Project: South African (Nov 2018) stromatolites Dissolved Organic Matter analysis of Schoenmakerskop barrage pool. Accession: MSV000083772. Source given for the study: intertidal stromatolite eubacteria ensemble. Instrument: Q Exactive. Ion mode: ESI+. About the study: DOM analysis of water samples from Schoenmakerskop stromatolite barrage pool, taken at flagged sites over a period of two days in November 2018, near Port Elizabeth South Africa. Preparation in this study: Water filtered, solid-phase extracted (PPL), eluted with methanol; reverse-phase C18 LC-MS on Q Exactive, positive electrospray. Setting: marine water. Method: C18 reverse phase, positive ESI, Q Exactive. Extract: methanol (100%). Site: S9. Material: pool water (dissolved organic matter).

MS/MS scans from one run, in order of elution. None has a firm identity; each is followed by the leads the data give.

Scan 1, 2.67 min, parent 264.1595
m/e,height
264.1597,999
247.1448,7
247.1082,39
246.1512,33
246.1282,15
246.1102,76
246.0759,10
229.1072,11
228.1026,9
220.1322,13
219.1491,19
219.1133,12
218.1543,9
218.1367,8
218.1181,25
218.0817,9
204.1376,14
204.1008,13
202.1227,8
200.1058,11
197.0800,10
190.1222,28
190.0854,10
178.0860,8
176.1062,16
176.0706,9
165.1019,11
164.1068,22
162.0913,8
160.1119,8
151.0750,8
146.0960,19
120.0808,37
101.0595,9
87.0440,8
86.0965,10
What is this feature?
Ion C15H22NO3+, likely [M+H]+ of C15H21NO3; structure open.

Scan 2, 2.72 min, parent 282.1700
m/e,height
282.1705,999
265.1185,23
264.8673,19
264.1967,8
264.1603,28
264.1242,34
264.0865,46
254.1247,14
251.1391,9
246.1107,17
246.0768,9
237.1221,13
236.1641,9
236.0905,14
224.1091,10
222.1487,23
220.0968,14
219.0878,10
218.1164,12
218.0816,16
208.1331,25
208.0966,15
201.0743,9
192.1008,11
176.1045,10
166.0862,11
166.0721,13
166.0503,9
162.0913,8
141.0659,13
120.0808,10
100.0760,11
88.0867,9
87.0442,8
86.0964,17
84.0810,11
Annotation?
The ion is C15H24NO4+.

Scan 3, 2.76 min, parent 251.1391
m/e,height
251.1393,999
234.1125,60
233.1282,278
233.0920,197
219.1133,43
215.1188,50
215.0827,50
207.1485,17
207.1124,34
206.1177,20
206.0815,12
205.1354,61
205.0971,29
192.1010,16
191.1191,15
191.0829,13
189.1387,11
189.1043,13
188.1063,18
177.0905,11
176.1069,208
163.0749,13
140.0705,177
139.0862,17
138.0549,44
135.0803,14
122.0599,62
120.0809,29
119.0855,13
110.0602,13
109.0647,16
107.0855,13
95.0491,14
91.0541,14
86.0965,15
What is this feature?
Ion C13H19N2O3+, likely [M+H]+ of C13H18N2O3; structure open. Confidence 0.86.
Ranked candidates for C13H18N2O3 [M+H]+: 13% Cladosin C (major tautomer), CC(C)=C1NC(=O)C(C(=N)C=CCC(C)O)=C1O; 87% other
Assigned peaks: 251.1393: C13H19N2O3+ precursor; 234.1125: C13H16NO3+ (NH3 lost); 233.1282: C13H17N2O2+ (H2O lost); 219.1133: C12H15N2O2+ (CH4O lost); 215.1188: C13H15N2O+ (2 H2O lost); 207.1485: C12H19N2O+ (CO2 lost); 207.1124: C11H15N2O2+ (C2H4O lost); 206.1177: C12H16NO2+ (CH3NO lost); 206.0815: C11H12NO3+ (C2H7N lost); 205.0971: C11H13N2O2+ (C2H6O lost); 192.1010: C11H14NO2+ (C2H5NO lost); 189.1387: C12H17N2+ (CH2O3 lost); 188.1063: C12H14NO+ (CH5NO2 lost); 177.0905: C11H13O2+ (C2H6N2O lost); 176.1069: C11H14NO+ (C2H5NO2 lost); 163.0749: C10H11O2+ (C3H8N2O lost); 140.0705: C7H10NO2+; 139.0862: C7H11N2O+; 138.0549: C7H8NO2+; 135.0803: C9H11O+; 122.0599: C7H8NO+; 120.0809: C8H10N+; 119.0855: C9H11+; 110.0602: C6H8NO+; 109.0647: C7H9O+; 107.0855: C8H11+; 95.0491: C6H7O+; 91.0541: C7H7+; 86.0965: C5H12N+

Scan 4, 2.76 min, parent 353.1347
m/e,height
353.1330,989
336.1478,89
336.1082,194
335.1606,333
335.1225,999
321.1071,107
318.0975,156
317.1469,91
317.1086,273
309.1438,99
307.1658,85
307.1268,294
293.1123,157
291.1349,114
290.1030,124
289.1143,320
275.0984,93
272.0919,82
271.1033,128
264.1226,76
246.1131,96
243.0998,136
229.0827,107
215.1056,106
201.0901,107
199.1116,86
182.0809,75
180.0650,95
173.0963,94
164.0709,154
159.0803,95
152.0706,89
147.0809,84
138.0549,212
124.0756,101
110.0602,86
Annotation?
Tentative composition C16H21N2O7+.

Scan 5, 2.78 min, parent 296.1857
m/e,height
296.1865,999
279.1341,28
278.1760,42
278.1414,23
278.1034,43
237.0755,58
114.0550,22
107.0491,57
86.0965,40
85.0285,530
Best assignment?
Tentative composition C16H26NO4+. Confidence 0.75.
Assigned peaks: 296.1865: C16H26NO4+ precursor; 278.1760: C16H24NO3+ (H2O lost); 114.0550: C5H8NO2+; 107.0491: C7H7O+; 86.0965: C5H12N+; 85.0285: C4H5O2+

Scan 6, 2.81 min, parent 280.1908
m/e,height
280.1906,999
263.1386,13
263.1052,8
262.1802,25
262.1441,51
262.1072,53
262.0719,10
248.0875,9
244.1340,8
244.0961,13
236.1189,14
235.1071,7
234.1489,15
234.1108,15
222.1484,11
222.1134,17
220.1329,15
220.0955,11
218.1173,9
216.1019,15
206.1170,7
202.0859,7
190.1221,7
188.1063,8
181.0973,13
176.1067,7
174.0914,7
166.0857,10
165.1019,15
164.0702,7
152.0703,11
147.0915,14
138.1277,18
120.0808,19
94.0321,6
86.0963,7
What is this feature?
Tentative composition C16H26NO3+. The call may need more than this one scan.

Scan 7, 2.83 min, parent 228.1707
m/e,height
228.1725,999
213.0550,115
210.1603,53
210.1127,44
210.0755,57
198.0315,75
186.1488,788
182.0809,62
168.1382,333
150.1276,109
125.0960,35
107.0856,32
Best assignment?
Formula candidates: C11H22N3O2+, score 0.86. Assuming C11H22N3O2+: fragment formulas: 210.1603 C11H20N3O+, 186.1488 C10H20NO2+, 168.1382 C10H18NO+, 150.1276 C10H16N+, 125.0960 C8H13O+, 107.0856 C8H11+. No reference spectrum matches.

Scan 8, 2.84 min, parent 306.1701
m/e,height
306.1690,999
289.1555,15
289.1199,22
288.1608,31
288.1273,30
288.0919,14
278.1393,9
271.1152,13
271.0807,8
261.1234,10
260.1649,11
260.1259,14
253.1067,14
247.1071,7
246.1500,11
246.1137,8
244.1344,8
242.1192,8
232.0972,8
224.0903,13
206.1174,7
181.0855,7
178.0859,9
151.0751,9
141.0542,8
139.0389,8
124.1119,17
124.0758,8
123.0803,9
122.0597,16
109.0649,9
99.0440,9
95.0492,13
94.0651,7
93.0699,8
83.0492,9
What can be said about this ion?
Ion C17H24NO4+, likely [M+H]+ of C17H23NO4; structure open. Confidence 0.75.
Assigned peaks: 306.1690: C17H24NO4+ precursor; 278.1393: C15H20NO4+ (C2H4 lost); 260.1649: C16H22NO2+ (CH2O2 lost); 232.0972: C13H14NO3+ (C4H10O lost); 206.1174: C12H16NO2+; 181.0855: C10H13O3+; 178.0859: C10H12NO2+; 151.0751: C9H11O2+; 141.0542: C7H9O3+; 139.0389: C7H7O3+; 124.1119: C8H14N+; 124.0758: C7H10NO+; 123.0803: C8H11O+; 122.0597: C7H8NO+; 109.0649: C7H9O+; 99.0440: C5H7O2+; 95.0492: C6H7O+; 94.0651: C6H8N+; 93.0699: C7H9+; 83.0492: C5H7O+

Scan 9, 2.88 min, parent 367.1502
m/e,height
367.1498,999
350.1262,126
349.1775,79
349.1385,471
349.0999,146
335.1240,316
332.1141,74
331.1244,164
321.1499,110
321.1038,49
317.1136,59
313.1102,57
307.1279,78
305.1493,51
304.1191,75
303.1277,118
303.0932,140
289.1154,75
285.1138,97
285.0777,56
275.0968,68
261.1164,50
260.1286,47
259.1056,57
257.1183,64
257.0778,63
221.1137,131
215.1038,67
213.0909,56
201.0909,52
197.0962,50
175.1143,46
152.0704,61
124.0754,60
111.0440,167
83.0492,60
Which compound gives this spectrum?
Tentative composition C17H23N2O7+. This ion alone may not settle the call. Confidence 0.60.
Assigned peaks: 367.1498: C17H23N2O7+ precursor; 349.1385: C17H21N2O6+ (H2O lost); 335.1240: C16H19N2O6+ (CH4O lost); 317.1136: C16H17N2O5+ (CH6O2 lost); 307.1279: C15H19N2O5+ (C2H4O2 lost); 305.1493: C16H21N2O4+ (CH2O3 lost); 289.1154: C12H19NO7+•; 260.1286: C15H18NO3+; 259.1056: C11H17NO6+•; 221.1137: C8H17N2O5+; 213.0909: C14H13O2+; 201.0909: C13H13O2+; 197.0962: C14H13O+; 152.0704: C8H10NO2+; 124.0754: C7H10NO+; 111.0440: C6H7O2+; 83.0492: C5H7O+

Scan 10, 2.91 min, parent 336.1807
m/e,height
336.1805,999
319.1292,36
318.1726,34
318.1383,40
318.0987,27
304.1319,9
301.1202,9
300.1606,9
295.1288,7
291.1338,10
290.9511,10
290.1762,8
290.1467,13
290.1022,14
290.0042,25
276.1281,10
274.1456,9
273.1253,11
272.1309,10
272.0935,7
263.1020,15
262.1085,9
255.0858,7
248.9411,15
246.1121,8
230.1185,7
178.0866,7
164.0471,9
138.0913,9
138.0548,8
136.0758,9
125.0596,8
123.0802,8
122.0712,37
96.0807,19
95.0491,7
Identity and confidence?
Tentative composition C18H26NO5+. The call may need more than this one scan.

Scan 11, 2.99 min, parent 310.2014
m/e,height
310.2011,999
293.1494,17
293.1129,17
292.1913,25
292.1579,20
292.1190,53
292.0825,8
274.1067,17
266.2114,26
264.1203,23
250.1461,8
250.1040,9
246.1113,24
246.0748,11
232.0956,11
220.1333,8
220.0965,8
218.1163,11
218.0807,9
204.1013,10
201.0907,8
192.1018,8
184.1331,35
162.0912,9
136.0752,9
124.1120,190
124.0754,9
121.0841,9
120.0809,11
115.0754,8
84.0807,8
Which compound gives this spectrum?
Mass differences fit H2O to 292.1913, CO2 to 266.2114. Formula candidates: C17H28NO4+, score 0.86. The first would be C17H27NO4 as [M+H]+. Assuming C17H28NO4+: fragments: 292.1913 C17H26NO3+, 266.2114 C16H28NO2+, 220.1333 C13H18NO2+, 192.1018 C11H14NO2+, 184.1331 C10H18NO2+, 162.0912 C10H12NO+, 136.0752 C8H10NO+, 124.1120 C8H14N+, 124.0754 C7H10NO+, 120.0809 C8H10N+, 115.0754 C6H11O2+, 84.0807 C5H10N+. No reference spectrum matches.

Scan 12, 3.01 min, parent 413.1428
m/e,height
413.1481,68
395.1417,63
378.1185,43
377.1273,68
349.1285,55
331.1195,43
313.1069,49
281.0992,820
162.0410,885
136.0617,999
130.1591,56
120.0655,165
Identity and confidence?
Likely N6-Threonylcarbamoyladenosine, CC(O)C(NC(=O)Nc1ncnc2c1ncn2C1OC(CO)C(O)C1O)C(=O)O (C15H20N6O8, [M+H]+). Class: Purine nucleosides. Confidence 0.73.
Ranked candidates for C15H20N6O8 [M+H]+: 73% N6-Threonylcarbamoyladenosine, CC(O)C(NC(=O)Nc1ncnc2c1ncn2C1OC(CO)C(O)C1O)C(=O)O; 27% other
Assigned peaks: 281.0992: C10H13N6O4+ (*n1cnc2c(NC(=O)NC(C(=O)O)C(C)O)ncnc21); 162.0410: C6H4N5O+; 136.0617: C5H6N5+ protonated adenine; 120.0655: C4H10NO3+ (*NC(C(=O)O)C(C)O)

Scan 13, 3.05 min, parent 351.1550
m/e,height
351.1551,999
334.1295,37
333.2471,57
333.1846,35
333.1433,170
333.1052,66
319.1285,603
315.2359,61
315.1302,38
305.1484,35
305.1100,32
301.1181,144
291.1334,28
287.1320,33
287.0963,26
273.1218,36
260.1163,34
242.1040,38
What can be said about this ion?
Tentative composition C17H23N2O6+. Confidence 0.85.
Assigned peaks: 351.1551: C17H23N2O6+ precursor; 334.1295: C17H20NO6+ (NH3 lost); 319.1285: C16H19N2O5+ (CH4O lost); 301.1181: C16H17N2O4+ (CH6O2 lost); 291.1334: C15H19N2O4+ (C2H4O2 lost)

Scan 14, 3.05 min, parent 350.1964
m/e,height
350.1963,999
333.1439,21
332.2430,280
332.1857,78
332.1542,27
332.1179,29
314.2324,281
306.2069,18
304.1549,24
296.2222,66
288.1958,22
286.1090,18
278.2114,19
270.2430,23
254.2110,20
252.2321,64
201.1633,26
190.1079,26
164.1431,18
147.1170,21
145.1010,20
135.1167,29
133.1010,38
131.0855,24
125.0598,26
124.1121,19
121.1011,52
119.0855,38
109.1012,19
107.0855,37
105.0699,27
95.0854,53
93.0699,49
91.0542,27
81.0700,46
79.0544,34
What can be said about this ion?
Tentative composition C19H28NO5+. The call may need more than this one scan.

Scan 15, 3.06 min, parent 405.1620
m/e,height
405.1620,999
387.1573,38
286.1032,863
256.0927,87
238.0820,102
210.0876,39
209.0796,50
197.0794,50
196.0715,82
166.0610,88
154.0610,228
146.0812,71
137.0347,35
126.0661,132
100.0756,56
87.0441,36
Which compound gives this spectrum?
Small ions: 154.0610 C6H8N3O2+, 146.0812 C6H12NO3+, 126.0661 C5H8N3O+, 100.0756 C5H10NO+. Formula candidates: C15H25N4O9+, score 0.46. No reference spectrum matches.

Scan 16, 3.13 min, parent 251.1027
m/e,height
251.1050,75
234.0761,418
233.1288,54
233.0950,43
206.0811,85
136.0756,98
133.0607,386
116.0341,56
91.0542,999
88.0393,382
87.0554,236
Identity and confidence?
Tentatively 4-amino-4-oxo-2-[(2-phenylacetyl)amino]butanoic acid, NC(=O)CC(NC(=O)Cc1ccccc1)C(=O)O (C12H14N2O4, [M+H]+). Confidence 0.65.
Ranked candidates for C12H14N2O4 [M+H]+: 65% 4-amino-4-oxo-2-[(2-phenylacetyl)amino]butanoic acid, NC(=O)CC(NC(=O)Cc1ccccc1)C(=O)O; 35% other
Assigned peaks: 251.1050: C12H15N2O4+ precursor; 234.0761: C12H12NO4+ (NH3 lost); 206.0811: C11H12NO3+ (CH3NO lost); 136.0756: C8H10NO+; 133.0607: C4H9N2O3+; 116.0341: C4H6NO3+; 91.0542: C7H7+; 88.0393: C3H6NO2+; 87.0554: C3H7N2O+
